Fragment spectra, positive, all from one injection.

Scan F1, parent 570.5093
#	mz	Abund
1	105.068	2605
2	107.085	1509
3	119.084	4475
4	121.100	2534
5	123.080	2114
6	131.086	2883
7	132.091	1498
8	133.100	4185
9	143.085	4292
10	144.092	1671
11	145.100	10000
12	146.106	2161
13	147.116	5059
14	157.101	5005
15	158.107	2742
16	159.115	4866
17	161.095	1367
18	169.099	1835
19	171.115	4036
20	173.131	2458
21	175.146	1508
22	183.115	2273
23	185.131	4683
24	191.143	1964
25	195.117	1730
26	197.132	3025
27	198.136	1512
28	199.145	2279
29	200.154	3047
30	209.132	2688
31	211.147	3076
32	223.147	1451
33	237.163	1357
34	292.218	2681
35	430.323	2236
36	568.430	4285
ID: Candidate ion formulas, none certain: C34H68NO5+ (86% of fragment height). The first would be C34H64O5 as [M+NH4]+. Assuming C34H68NO5+: fragments: 237.163 C18H21+, 223.147 C17H19+, 211.147 C16H19+, 209.132 C16H17+, 197.132 C15H17+, 191.143 C13H19O+, 185.131 C14H17+, 183.115 C14H15+, 175.146 C13H19+, 173.131 C13H17+, 171.115 C13H15+, 169.099 C13H13+, 161.095 C11H13O+, 159.115 C12H15+, 157.101 C12H13+, 147.116 C11H15+, 145.100 C11H13+, 143.085 C11H11+, 133.100 C10H13+, 131.086 C10H11+, 123.080 C8H11O+, 121.100 C9H13+, 119.084 C9H11+, 107.085 C8H11+. It comes off at 9.6 min.

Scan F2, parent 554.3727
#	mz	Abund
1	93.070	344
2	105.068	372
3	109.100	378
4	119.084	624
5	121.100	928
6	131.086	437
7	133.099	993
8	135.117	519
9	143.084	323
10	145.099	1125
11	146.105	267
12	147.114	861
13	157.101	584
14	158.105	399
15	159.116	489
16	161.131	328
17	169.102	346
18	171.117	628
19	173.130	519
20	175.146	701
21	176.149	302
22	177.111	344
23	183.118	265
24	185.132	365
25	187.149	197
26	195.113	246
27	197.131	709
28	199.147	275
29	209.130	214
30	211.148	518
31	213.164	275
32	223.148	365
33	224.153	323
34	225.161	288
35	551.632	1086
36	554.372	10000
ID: By mass alone: 161.131 C12H17+, 159.116 C12H15+, 157.101 C12H13+, 143.084 C11H11+, 121.100 C9H13+, 119.084 C9H11+, 109.100 C8H13+, 93.070 C7H9+. It comes off at 9.6 min.

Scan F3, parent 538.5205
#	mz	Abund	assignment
1	95.085	257
2	107.085	236
3	121.101	493	C9H13+
4	135.116	355
5	247.243	263
6	256.262	3005	C16H34NO+
7	257.266	751
8	264.267	1814	C18H34N+
9	265.274	402
10	281.294	410
11	282.279	10000	C18H36NO+
12	283.281	1533
13	284.285	246
14	299.303	525
15	300.289	739	C18H38NO2+
16	318.788	287
17	381.798	217
18	426.796	234
19	502.498	411	C34H64NO+ (2 H2O lost)
20	520.509	5864
21	521.513	2168
22	522.517	318
23	536.614	347
24	538.521	320	precursor
ID: Tentatively the lipid Cer 34:1;O2 (C34H67NO3, [M+H]+). It comes off at 11.2 min.

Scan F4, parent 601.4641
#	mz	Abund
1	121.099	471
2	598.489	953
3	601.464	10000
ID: Tentative composition C38H63O5+. What was isolated is the M+2 isotope of that ion. It comes off at 9.9 min.

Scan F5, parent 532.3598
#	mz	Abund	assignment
1	131.085	383	C10H11+
2	133.100	465	C10H13+
3	145.101	626	C8H14FO+
4	171.118	379	C10H16FO+
5	282.275	313
6	532.358	10000	precursor
ID: Tentative composition C32H48F2NO3+. It comes off at 9.6 min.

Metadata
Source given for the study: food metagenome
Instrument: maXis
Run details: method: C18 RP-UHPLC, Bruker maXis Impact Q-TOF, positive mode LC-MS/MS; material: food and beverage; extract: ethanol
Title: Global Foodomics dataset 3500
